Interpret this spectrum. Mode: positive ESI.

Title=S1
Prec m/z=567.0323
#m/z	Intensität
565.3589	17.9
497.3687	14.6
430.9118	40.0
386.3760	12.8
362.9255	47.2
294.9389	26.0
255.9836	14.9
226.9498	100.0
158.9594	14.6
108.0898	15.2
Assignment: Reads as inorganic or metal-containing ion. Elutes at 9.6 min.

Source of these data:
Species: Homo sapiens
Mass spectrometer: maXis
Preparation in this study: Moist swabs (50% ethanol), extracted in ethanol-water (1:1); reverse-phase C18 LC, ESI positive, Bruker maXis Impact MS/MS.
Sample: extract: ethanol-water (1:1); clinical group: healthy; method: electrospray ionization (positive), C18 reverse phase, maXis Impact; material: skin swab
Title: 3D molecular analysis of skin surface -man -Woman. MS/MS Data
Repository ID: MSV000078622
